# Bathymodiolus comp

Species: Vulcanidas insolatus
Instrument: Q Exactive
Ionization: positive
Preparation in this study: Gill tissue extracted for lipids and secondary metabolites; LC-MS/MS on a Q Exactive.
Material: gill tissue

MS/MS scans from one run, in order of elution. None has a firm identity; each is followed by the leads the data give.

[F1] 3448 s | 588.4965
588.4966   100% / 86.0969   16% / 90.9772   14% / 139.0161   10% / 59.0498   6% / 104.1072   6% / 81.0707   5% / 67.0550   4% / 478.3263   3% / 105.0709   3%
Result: By mass alone: 104.1072 C5H14NO+, 86.0969 C5H12N+, 81.0707 C6H9+, 67.0550 C5H7+, 59.0498 C3H7O+.

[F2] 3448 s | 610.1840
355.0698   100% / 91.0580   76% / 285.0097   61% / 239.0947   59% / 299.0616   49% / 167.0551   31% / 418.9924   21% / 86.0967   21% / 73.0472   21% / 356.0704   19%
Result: Reads as siloxane background ion.

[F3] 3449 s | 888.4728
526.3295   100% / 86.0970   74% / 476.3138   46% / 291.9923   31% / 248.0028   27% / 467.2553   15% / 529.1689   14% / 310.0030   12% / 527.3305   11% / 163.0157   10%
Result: By mass alone: 86.0970 C5H12N+.

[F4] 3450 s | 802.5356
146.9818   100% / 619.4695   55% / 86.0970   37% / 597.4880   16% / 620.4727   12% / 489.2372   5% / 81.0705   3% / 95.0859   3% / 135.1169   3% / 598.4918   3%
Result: Ion formula probably C44H78NNaO8P+. Likely class: Glycerophospholipids.
Peak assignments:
- m/z 86.0970 C5H12N+
- m/z 146.9818 C2H5NaO4P+

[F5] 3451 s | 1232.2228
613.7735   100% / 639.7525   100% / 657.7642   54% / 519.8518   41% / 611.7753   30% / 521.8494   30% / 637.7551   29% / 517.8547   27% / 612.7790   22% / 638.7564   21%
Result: No annotation.

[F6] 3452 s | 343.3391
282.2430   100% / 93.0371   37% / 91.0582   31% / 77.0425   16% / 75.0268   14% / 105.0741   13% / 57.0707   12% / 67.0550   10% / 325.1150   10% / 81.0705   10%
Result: By mass alone: 81.0705 C6H9+, 67.0550 C5H7+.

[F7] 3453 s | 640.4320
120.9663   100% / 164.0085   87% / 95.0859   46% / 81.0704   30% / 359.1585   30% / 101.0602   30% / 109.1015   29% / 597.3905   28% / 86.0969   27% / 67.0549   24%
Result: Composition C33H64NNaO7P+; not identified further. Likely class: Glycerophospholipids.
Peak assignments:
- m/z 67.0549 C5H7+
- m/z 81.0704 C6H9+
- m/z 86.0969 C5H12N+
- m/z 95.0859 C7H11+
- m/z 101.0602 C5H9O2+
- m/z 109.1015 C8H13+
- m/z 164.0085 C2H8NNaO4P+
- m/z 597.3905 C31H59NaO7P+ loss of C2H5N

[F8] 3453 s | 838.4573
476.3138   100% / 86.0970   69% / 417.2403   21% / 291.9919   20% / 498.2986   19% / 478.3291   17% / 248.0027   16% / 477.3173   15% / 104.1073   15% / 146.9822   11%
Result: By mass alone: 104.1073 C5H14NO+, 86.0970 C5H12N+.
